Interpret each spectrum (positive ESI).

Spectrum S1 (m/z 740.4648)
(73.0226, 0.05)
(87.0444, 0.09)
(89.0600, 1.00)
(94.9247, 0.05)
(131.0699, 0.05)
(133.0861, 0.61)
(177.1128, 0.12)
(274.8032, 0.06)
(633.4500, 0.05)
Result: Likely HO-PEG16-OH, OCCOCCOCCOCCOCCOCCOCCOCCOCCOCCOCCOCCOCCOCCOCCOCCO (C32H66O17, [M+NH4]+). Class: Organooxygen compounds. Confidence 0.71. Eluted at 3.3 min.
Ranked candidates for C32H66O17 [M+NH4]+: HO-PEG16-OH, OCCOCCOCCOCCOCCOCCOCCOCCOCCOCCOCCOCCOCCOCCOCCOCCO (0.71); not listed (0.29)
Peak assignments: m/z 87.0444 C4H7O2+; m/z 89.0600 C4H9O2+ from *CCOCCO; m/z 131.0699 C6H11O3+; m/z 133.0861 C6H13O3+ from *CCOCCOCCO; m/z 177.1128 C8H17O4+ from *CCOCCOCCOCCO

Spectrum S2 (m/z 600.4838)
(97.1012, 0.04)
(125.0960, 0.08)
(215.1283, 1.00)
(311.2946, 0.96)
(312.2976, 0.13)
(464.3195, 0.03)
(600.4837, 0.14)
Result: Candidate ion formulas, none certain: C34H66NO7+ 0.89. Assuming C34H66NO7+: fragment formulas: 311.2946 C20H39O2+, 215.1283 C11H19O4+, 125.0960 C8H13O+, 97.1012 C7H13+. Eluted at 7.8 min.

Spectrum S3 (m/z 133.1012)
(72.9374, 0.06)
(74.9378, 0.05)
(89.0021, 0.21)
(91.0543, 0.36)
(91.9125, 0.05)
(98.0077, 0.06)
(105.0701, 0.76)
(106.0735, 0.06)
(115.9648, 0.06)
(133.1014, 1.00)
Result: Ion formula C10H13+; adduct and structure open. This scan alone may not settle the call. Confidence 0.98. Eluted at 3.9 min.
Peak assignments: m/z 91.0543 C7H7+; m/z 105.0701 C8H9+; m/z 133.1014 C10H13+ (precursor)

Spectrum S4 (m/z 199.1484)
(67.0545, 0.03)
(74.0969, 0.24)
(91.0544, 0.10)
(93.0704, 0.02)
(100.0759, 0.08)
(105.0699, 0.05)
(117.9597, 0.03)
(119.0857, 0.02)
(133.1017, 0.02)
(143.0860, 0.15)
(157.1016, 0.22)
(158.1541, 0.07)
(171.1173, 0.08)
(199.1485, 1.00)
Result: Tentative composition C15H19+. Confidence 0.64. Eluted at 5.3 min.
Peak assignments: m/z 67.0545 C5H7+; m/z 91.0544 C7H7+; m/z 93.0704 C7H9+; m/z 105.0699 C8H9+; m/z 119.0857 C9H11+; m/z 133.1017 C10H13+; m/z 143.0860 C11H11+; m/z 157.1016 C12H13+; m/z 171.1173 C13H15+; m/z 199.1485 C15H19+ (precursor)

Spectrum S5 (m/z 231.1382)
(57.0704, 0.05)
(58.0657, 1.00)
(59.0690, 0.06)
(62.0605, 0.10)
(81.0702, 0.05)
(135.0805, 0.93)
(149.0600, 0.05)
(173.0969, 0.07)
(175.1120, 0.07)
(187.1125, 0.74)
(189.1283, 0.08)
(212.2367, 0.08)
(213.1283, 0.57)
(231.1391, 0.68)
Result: Ion formula C15H19O2+; adduct and structure open. Confidence 1.00. Eluted at 5.6 min.
Ranked candidates for C15H20O3 [M+H-H2O]+: Cc1ccc2c(c1C)OC(C)(CCC(=O)O)CC2 (0.13); not listed (0.87)
Peak assignments: m/z 57.0704 C4H9+; m/z 81.0702 C6H9+; m/z 135.0805 C9H11O+; m/z 149.0600 C9H9O2+; m/z 173.0969 C12H13O+; m/z 175.1120 C12H15O+; m/z 187.1125 C13H15O+; m/z 189.1283 C13H17O+; m/z 213.1283 C15H17O+; m/z 231.1391 C15H19O2+ (precursor)

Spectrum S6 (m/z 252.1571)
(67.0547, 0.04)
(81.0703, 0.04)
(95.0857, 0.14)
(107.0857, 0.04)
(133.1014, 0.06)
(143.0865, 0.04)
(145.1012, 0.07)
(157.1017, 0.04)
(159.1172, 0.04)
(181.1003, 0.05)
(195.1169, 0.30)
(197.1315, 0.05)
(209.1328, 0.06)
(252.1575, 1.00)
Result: By mass alone: 95.0857 C7H11+, 81.0703 C6H9+, 67.0547 C5H7+. Eluted at 4.0 min.

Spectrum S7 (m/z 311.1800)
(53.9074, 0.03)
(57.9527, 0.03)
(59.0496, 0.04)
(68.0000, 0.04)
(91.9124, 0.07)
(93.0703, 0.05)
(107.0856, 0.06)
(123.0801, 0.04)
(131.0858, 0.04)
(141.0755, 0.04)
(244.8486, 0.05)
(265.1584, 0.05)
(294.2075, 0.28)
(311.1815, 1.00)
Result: By mass alone: 131.0858 C10H11+, 107.0856 C8H11+, 93.0703 C7H9+, 59.0496 C3H7O+. Eluted at 3.4 min.

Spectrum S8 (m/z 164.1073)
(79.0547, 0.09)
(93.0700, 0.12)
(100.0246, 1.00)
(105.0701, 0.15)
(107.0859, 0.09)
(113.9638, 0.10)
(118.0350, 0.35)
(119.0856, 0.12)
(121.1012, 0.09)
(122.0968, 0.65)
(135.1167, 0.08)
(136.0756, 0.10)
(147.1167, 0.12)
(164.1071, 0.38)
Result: Ion formula C10H14NO+; adduct and structure open. Eluted at 4.1 min.

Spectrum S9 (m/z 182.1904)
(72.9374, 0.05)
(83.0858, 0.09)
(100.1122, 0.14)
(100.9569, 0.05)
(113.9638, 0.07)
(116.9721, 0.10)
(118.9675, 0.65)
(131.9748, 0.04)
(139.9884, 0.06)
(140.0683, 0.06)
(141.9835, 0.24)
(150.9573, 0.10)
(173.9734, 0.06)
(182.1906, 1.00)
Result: Ion formula C12H24N+; adduct and structure open. Eluted at 8.3 min.

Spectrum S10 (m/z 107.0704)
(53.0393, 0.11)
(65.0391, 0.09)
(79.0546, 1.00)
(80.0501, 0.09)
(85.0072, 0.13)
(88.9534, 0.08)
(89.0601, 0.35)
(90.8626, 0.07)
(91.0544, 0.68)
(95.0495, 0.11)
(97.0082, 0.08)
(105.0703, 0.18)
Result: Ion formula C4H11O3+; adduct and structure open. This scan alone may not settle the call. Eluted at 2.9 min.

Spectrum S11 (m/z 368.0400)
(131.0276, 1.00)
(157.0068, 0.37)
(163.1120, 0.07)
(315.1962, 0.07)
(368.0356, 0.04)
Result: Candidate ion formulas, none certain: C10H14N3O10S+ 0.11. By mass alone: 163.1120 C11H15O+. Eluted at 4.0 min.

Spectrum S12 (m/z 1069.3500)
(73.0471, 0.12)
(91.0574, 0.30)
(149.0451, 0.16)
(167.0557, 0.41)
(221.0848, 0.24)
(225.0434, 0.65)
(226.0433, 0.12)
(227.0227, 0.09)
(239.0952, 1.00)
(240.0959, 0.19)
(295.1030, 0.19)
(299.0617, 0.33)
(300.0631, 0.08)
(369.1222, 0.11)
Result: Likely siloxane background ion. Confidence 0.95. Eluted at 9.8 min.

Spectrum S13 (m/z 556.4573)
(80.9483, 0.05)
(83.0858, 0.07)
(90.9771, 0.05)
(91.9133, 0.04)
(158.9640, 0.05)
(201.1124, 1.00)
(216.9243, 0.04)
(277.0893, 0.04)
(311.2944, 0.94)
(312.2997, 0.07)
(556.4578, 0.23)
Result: Candidate ion formulas, none certain: C32H62NO6+ 0.66. Assuming C32H62NO6+: peaks explained: 311.2944 C20H39O2+, 201.1124 C10H17O4+, 83.0858 C6H11+. Eluted at 7.8 min.

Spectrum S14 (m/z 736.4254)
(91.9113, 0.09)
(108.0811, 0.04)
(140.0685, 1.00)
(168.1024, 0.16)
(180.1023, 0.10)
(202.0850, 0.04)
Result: Candidate ion formulas, none certain: C37H63NNaO12+ 0.20. Eluted at 5.2 min.

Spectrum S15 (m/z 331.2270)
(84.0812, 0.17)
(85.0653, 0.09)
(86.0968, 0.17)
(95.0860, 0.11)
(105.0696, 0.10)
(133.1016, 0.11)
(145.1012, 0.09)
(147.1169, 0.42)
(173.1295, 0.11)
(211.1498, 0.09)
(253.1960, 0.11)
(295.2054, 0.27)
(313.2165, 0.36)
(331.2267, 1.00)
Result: Losses from the precursor: H2O to 313.2165, 2 H2O to 295.2054. By mass alone: 147.1169 C11H15+, 145.1012 C11H13+, 133.1016 C10H13+, 105.0696 C8H9+, 95.0860 C7H11+, 86.0968 C5H12N+, 85.0653 C5H9O+, 84.0812 C5H10N+. Often a marker: 86.0968 (leucine or isoleucine immonium), 84.0812 (lysine or pipecolate immonium); isomers are possible. Eluted at 2.7 min.

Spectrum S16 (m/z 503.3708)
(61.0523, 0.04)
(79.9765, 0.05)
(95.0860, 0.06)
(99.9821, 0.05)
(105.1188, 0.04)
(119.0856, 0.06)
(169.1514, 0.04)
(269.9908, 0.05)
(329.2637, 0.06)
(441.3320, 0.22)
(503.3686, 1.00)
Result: By mass alone: 119.0856 C9H11+, 95.0860 C7H11+. Eluted at 5.1 min.

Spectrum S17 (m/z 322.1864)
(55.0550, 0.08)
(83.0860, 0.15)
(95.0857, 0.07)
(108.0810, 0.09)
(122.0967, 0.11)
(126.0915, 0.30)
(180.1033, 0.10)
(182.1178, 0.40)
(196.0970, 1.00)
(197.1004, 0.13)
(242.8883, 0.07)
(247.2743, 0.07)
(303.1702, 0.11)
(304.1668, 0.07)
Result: Candidate ion formulas, none certain: C14H28NO7+ 0.08. By mass alone: 126.0915 C7H12NO+, 122.0967 C8H12N+, 108.0810 C7H10N+, 95.0857 C7H11+, 83.0860 C6H11+, 55.0550 C4H7+. Eluted at 3.1 min.

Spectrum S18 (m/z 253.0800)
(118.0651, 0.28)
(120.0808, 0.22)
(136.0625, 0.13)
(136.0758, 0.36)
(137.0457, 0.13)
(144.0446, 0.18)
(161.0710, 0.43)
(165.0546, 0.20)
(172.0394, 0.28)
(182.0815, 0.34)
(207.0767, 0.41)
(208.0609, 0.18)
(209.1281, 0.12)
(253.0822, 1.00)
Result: By mass alone: 137.0457 C5H5N4O+, 136.0758 C8H10NO+, 120.0808 C8H10N+, 118.0651 C8H8N+. Often a marker: 136.0758 (tyrosine immonium), 120.0808 (phenylalanine immonium); isomers are possible. Eluted at 0.4 min.

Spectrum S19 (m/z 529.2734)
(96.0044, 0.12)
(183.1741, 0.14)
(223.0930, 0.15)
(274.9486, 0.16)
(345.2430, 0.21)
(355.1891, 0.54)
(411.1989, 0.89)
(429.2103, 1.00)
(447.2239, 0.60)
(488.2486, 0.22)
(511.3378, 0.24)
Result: Candidate ion formulas, none certain: C23H42N2NaO10+ 0.12. Eluted at 5.1 min.

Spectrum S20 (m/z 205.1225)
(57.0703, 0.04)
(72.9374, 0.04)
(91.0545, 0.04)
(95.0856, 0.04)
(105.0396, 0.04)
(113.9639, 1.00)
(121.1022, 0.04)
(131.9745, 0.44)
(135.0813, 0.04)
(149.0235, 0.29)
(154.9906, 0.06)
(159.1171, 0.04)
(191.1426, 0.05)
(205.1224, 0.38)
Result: Likely inorganic or metal-containing ion. Confidence 0.80. Eluted at 6.8 min.

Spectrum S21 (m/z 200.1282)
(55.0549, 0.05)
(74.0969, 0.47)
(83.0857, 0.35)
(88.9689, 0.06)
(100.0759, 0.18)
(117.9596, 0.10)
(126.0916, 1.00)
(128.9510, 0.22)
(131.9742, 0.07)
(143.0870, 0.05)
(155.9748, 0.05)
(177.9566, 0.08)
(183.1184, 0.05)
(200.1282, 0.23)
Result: C10H18NO3+; most likely C10H17NO3 as [M+H]+. No structure assigned. This scan alone may not settle the call. Confidence 0.90. Eluted at 3.3 min.
Peak assignments: m/z 55.0549 C4H7+; m/z 74.0969 C4H12N+; m/z 83.0857 C6H11+; m/z 100.0759 C5H10NO+; m/z 126.0916 C7H12NO+; m/z 200.1282 C10H18NO3+ (precursor)

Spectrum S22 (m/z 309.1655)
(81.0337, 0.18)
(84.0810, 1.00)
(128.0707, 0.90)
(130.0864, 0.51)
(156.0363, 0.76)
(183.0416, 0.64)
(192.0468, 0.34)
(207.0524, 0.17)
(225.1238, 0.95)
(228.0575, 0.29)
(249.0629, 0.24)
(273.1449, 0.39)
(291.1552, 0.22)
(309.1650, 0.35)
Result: C12H25N2O7+; most likely C12H24N2O7 as [M+H]+. No structure assigned. Confidence 0.82. Eluted at 0.2 min.
Ranked candidates for C12H24N2O7 [M+H]+: fructosyl-lysine, NC(CCCCNCC(=O)C(O)C(O)C(O)CO)C(=O)O (0.28); NCCCCC(NCC(=O)C(O)C(O)C(O)CO)C(=O)O (0.04); not listed (0.68)
Peak assignments: m/z 81.0337 C5H5O+; m/z 84.0810 C5H10N+; m/z 128.0707 C6H10NO2+; m/z 130.0864 C6H12NO2+; m/z 225.1238 C11H17N2O3+; m/z 273.1449 C12H21N2O5+; m/z 291.1552 C12H23N2O6+; m/z 309.1650 C12H25N2O7+ (precursor)

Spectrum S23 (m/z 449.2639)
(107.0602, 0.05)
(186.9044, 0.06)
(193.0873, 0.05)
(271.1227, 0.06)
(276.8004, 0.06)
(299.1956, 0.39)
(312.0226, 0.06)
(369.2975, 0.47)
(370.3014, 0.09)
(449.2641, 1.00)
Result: Losses from the precursor: HPO3 to 369.2975. By mass alone: 107.0602 C6H7N2+. Eluted at 7.4 min.

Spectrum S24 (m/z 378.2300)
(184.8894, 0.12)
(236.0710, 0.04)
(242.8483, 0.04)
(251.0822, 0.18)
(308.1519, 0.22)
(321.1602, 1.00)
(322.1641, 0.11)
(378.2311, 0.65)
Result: Candidate ion formulas, none certain: C21H33ClN3O+ 0.09. Eluted at 8.8 min.

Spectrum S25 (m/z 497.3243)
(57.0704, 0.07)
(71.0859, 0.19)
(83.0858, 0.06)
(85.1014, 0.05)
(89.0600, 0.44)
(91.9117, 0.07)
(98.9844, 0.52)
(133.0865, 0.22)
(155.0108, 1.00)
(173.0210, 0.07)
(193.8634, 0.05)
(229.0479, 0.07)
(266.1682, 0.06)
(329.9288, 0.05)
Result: Tentatively the lipid LPG O-18:1 (C24H49O8P, [M+H]+). Confidence 0.69. Eluted at 7.6 min.
Peak assignments: m/z 57.0704 C4H9+; m/z 71.0859 C5H11+; m/z 83.0858 C6H11+; m/z 85.1014 C6H13+; m/z 89.0600 C4H9O2+; m/z 98.9844 H4O4P+; m/z 133.0865 C6H13O3+; m/z 155.0108 C3H8O5P+; m/z 173.0210 C3H10O6P+; m/z 229.0479 C6H14O7P+

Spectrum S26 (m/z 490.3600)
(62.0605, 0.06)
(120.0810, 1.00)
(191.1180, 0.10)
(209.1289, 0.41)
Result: By mass alone: 120.0810 C8H10N+, 62.0605 C2H8NO+. Often a marker: 120.0810 (phenylalanine immonium); isomers are possible. Eluted at 6.8 min.

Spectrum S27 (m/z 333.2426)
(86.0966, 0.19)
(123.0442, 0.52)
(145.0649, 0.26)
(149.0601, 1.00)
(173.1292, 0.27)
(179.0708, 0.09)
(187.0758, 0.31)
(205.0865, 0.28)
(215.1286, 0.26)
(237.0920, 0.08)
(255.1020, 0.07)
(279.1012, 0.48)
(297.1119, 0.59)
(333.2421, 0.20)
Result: By mass alone: 123.0442 C7H7O2+, 86.0966 C5H12N+. Often a marker: 86.0966 (leucine or isoleucine immonium); isomers are possible. Eluted at 2.7 min.

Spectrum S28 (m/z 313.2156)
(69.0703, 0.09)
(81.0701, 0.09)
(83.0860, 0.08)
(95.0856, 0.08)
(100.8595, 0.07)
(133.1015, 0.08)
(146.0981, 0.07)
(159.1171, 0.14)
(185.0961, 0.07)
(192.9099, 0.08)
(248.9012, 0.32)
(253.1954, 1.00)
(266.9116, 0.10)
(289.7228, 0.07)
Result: Tentative composition C21H29O2+. This scan alone may not settle the call. Confidence 0.87. Eluted at 6.3 min.
Peak assignments: m/z 69.0703 C5H9+; m/z 81.0701 C6H9+; m/z 83.0860 C6H11+; m/z 95.0856 C7H11+; m/z 133.1015 C10H13+; m/z 159.1171 C12H15+; m/z 185.0961 C13H13O+; m/z 253.1954 C19H25+

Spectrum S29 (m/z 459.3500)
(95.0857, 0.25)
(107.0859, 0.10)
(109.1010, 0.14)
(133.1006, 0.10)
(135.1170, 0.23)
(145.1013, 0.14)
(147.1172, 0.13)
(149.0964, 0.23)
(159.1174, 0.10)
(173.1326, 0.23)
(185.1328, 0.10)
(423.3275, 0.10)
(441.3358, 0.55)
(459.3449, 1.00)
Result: By mass alone: 173.1326 C13H17+, 159.1174 C12H15+, 149.0964 C10H13O+, 147.1172 C11H15+, 145.1013 C11H13+, 135.1170 C10H15+, 109.1010 C8H13+, 107.0859 C8H11+, 95.0857 C7H11+. Eluted at 5.2 min.

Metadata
Source: Rattus norvegicus
Instrument: Q Exactive
Preparation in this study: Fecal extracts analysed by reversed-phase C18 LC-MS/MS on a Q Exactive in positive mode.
This injection: material: feces; setting: chronic disruption of rhythms; treatment: prebiotic diet
Data set: ONR Primary - Rat - fecal
Keywords: ONR, Stool, metabolomics, sleep, GNPS
